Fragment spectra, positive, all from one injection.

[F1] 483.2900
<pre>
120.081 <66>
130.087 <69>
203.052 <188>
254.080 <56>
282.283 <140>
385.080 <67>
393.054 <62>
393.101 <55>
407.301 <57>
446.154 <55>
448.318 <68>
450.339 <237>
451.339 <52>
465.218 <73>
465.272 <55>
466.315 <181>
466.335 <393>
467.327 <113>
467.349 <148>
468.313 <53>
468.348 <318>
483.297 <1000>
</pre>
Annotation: Fragments with one fitting formula: 130.087 C6H12NO2+, 120.081 C8H10N+. No confident formula. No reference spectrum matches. RT = 311 s

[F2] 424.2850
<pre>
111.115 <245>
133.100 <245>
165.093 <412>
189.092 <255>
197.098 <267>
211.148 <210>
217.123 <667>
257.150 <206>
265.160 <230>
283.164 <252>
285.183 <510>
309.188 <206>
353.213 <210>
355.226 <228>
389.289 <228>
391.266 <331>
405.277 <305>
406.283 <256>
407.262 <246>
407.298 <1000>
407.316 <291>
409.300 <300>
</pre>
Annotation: Tentative composition C27H38NO3+. RT = 312 s

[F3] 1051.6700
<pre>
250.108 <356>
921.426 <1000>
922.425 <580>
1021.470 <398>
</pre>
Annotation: Tentative composition C56H95N2O16+. RT = 314 s

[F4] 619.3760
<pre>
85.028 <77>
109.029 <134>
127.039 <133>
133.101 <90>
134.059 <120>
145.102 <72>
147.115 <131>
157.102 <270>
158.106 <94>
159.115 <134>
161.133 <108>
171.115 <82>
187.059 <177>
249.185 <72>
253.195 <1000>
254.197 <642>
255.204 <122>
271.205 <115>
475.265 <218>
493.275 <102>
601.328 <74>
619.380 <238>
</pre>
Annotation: Fragments with one fitting formula: 161.133 C12H17+, 157.102 C12H13+, 145.102 C11H13+, 133.101 C10H13+, 127.039 C6H7O3+, 109.029 C6H5O2+. No confident formula. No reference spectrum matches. RT = 317 s

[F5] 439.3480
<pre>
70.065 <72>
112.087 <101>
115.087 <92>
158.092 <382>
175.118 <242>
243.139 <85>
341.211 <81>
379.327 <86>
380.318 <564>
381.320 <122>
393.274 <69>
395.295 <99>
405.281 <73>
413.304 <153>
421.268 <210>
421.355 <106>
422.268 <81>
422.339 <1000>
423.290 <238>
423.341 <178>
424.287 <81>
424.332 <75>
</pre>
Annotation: Fragments with one fitting formula: 158.092 C6H12N3O2+, 115.087 C5H11N2O+, 112.087 C5H10N3+, 70.065 C4H8N+. No confident formula. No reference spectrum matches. RT = 319 s

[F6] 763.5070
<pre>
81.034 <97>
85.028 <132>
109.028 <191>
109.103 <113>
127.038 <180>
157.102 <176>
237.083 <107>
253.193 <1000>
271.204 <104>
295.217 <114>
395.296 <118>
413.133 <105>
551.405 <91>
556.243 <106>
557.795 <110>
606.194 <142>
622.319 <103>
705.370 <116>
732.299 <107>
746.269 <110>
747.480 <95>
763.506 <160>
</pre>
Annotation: Fragments with one fitting formula: 157.102 C12H13+, 85.028 C4H5O2+. No confident formula. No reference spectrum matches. RT = 319 s

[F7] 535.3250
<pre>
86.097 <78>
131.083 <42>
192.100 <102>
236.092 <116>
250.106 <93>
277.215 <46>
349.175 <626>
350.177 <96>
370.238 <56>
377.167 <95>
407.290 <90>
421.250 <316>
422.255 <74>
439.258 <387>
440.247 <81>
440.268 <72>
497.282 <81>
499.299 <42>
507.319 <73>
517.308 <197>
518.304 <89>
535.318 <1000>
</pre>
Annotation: Fragments with one fitting formula: 86.097 C5H12N+. No confident formula. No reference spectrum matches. RT = 322 s

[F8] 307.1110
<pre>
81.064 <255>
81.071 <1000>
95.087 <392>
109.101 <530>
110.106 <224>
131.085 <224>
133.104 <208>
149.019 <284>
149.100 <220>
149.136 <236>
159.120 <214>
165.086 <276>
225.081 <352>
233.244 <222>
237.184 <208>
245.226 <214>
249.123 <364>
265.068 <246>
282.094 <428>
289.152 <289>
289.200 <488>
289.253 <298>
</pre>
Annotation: Fragments with one fitting formula: 109.101 C8H13+, 81.071 C6H9+. No confident formula. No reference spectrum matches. RT = 322 s

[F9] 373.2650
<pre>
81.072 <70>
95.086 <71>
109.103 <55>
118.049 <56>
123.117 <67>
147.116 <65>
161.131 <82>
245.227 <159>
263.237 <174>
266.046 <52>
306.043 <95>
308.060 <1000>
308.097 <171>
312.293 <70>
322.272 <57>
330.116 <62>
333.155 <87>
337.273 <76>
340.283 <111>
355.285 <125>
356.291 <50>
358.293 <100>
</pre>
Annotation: Fragments with one fitting formula: 123.117 C9H15+, 95.086 C7H11+. No confident formula. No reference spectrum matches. RT = 324 s

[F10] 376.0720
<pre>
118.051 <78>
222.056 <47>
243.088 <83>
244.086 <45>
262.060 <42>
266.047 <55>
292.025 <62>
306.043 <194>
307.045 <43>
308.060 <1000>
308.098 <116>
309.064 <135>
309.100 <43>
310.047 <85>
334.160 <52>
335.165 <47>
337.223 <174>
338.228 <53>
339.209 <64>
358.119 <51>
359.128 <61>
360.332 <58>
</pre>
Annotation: Fragments with one fitting formula: 118.051 C4H8NO3+. No confident formula. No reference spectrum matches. RT = 324 s

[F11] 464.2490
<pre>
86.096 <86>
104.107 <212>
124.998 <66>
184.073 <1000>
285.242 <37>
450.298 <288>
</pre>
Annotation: Fragments with one fitting formula: 104.107 C5H14NO+, 86.096 C5H12N+. No confident formula. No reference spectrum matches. RT = 325 s

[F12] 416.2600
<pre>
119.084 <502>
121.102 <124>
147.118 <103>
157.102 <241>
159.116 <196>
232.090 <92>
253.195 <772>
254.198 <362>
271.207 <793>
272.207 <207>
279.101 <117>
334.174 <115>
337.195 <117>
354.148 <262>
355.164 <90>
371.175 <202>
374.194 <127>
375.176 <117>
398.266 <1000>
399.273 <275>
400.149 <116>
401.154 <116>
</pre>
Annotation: Fragments with one fitting formula: 157.102 C12H13+, 121.102 C9H13+. No confident formula. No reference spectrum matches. RT = 326 s

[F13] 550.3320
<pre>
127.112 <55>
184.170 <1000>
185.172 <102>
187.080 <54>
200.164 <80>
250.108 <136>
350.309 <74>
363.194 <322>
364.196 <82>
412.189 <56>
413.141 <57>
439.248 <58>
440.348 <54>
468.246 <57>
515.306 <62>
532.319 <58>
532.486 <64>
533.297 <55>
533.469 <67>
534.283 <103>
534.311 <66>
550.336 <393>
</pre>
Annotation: Tentative formulas, best first: C30H49NO6P+ 0.45. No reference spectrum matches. RT = 332 s

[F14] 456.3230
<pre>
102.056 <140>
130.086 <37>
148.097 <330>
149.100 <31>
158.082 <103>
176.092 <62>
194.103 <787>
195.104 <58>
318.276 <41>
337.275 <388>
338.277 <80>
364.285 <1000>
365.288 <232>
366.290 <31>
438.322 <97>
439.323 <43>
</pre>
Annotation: Fragments with one fitting formula: 158.082 C7H12NO3+, 148.097 C6H14NO3+, 102.056 C4H8NO2+. No confident formula. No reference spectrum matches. RT = 333 s

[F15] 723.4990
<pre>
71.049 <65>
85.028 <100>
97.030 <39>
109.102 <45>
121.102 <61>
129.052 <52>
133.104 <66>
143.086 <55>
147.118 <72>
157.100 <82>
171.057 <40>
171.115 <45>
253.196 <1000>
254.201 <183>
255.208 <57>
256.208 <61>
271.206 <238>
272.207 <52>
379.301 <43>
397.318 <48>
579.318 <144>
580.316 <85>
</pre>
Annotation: Fragments with one fitting formula: 143.086 C11H11+, 121.102 C9H13+, 85.028 C4H5O2+. No confident formula. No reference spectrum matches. RT = 334 s

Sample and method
Organism: Lecanicillium psalliotae
Acquired on: Xevo TQ MS
This injection: medium: oats; strain: H35
Dataset: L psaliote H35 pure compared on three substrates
Tags: Hyperparasite fungi
